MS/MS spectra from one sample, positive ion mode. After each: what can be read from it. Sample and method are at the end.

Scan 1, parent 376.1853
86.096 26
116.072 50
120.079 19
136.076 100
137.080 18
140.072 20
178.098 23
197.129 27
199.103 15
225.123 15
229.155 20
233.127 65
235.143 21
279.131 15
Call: Ion C19H26N3O5+, likely [M+H]+ of C19H25N3O5; structure open. A better scan would help confirm this. Retention 74 s.
Assigned peaks: 233.127 C13H17N2O2+; 229.155 C11H21N2O3+; 225.123 C11H17N2O3+; 197.129 C10H17N2O2+; 178.098 C9H12N3O+; 140.072 C7H10NO2+; 136.076 C8H10NO+; 116.072 C5H10NO2+; 86.096 C5H12N+
Candidates for C19H25N3O5 [M+H]+, with the chance of each: Pro-Tyr-Pro, O=C(NC(Cc1ccc(O)cc1)C(=O)N1CCCC1C(=O)O)C1CCCN1, p=0.35; Tyr-Pro-Pro, NC(Cc1ccc(O)cc1)C(=O)N1CCCC1C(=O)N1CCCC1C(=O)O, p=0.03; none of these, p=0.62

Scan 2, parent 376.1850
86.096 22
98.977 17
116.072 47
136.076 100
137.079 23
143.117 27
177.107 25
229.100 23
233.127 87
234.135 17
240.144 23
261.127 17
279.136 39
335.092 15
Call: Tentatively Pro-Tyr-Pro, O=C(NC(Cc1ccc(O)cc1)C(=O)N1CCCC1C(=O)O)C1CCCN1 or a related isomer (C19H25N3O5, [M+H]+). A better scan would help confirm this. Retention 75 s.
Assigned peaks: 279.136 C14H19N2O4+ loss of C5H7NO; 234.135 C10H20NO5+; 233.127 C13H17N2O2+; 143.117 C7H15N2O+; 136.076 C8H10NO+; 116.072 C5H10NO2+; 86.096 C5H12N+
Candidates for C19H25N3O5 [M+H]+, with the chance of each: Pro-Tyr-Pro, O=C(NC(Cc1ccc(O)cc1)C(=O)N1CCCC1C(=O)O)C1CCCN1, p=0.39; Tyr-Pro-Pro, NC(Cc1ccc(O)cc1)C(=O)N1CCCC1C(=O)N1CCCC1C(=O)O, p=0.03; none of these, p=0.58

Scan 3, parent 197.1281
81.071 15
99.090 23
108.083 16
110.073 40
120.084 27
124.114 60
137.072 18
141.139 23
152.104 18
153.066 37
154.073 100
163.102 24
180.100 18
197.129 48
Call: Ion formula probably C10H17N2O2+. Retention 76 s.

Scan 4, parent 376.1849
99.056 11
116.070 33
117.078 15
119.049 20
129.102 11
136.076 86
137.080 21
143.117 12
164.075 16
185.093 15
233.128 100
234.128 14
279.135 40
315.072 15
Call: Ion formula probably C19H26N3O5+. Retention 80 s.
Assigned peaks: 279.135 C14H19N2O4+ loss of C5H7NO; 234.128 C17H16N+; 233.128 C13H17N2O2+; 185.093 C8H13N2O3+; 143.117 C7H15N2O+; 136.076 C8H10NO+; 129.102 C6H13N2O+; 119.049 C8H7O+; 116.070 C5H10NO2+; 99.056 C4H7N2O+
Candidates for C19H25N3O5 [M+H]+, with the chance of each: Pro-Tyr-Pro, O=C(NC(Cc1ccc(O)cc1)C(=O)N1CCCC1C(=O)O)C1CCCN1, p=0.27; Tyr-Pro-Pro, NC(Cc1ccc(O)cc1)C(=O)N1CCCC1C(=O)N1CCCC1C(=O)O, p=0.05; O=C(NC(Cc1ccc(O)cc1)C(=O)OC(=O)N1CCCC1)C1CCCN1, p=0.04; none of these, p=0.64

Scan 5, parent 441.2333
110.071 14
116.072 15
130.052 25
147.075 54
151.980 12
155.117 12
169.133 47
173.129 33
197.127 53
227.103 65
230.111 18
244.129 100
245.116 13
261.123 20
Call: Ion C20H33N4O7+, likely [M+H]+ of C20H32N4O7; structure open. A better scan would help confirm this. Retention 82 s.
Assigned peaks: 244.129 C10H18N3O4+; 227.103 C10H15N2O4+; 173.129 C8H17N2O2+; 169.133 C9H17N2O+; 155.117 C8H15N2O+; 147.075 C5H11N2O3+; 116.072 C5H10NO2+; 110.071 C5H8N3+
Candidates for C20H32N4O7 [M+H]+, with the chance of each: CC(C)C(NC(=O)C1CCCN1)C(=O)NC(CCC(=O)O)C(=O)N1CCCC1C(=O)O (in silico), p=0.11; none of these, p=0.89

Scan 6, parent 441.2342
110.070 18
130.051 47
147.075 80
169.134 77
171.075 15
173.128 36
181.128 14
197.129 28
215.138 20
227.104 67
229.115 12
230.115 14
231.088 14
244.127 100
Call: Ion C20H33N4O7+, likely [M+H]+ of C20H32N4O7; structure open. A better scan would help confirm this. Retention 85 s.
Assigned peaks: 244.127 C10H18N3O4+; 230.115 C9H16N3O4+; 229.115 C5H17N4O6+; 227.104 C10H15N2O4+; 215.138 C10H19N2O3+; 197.129 C10H17N2O2+; 181.128 C5H17N4O3+; 173.128 C8H17N2O2+; 169.134 C9H17N2O+; 147.075 C5H11N2O3+; 130.051 C5H8NO3+; 110.070 C5H8N3+

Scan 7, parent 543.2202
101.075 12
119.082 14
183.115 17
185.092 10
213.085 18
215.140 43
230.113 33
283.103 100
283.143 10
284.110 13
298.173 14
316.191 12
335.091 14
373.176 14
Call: The ion is C28H32N4NaO6+. A better scan would help confirm this. Retention 86 s.
Assigned peaks: 119.082 C4H11N2O2+

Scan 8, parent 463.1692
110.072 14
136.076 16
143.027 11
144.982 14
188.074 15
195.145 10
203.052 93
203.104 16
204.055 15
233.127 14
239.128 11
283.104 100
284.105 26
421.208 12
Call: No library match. Formula: undetermined. Neutral losses: C6H12O6 to 283.104. Retention 89 s.

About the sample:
Species: Staphylococcus aureus
Mass spectrometer: maxis
Study design: Untargeted metabolomics of two growth media, cation-adjusted Mueller-Hinton broth and RPMI, each with or without Staphylococcus aureus. The design compares culture against medium-only controls in each medium.
Preparation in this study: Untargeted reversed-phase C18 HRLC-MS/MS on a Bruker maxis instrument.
Medium: RPMI
Data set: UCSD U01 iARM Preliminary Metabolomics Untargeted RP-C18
Tags: UCSD U01
MassIVE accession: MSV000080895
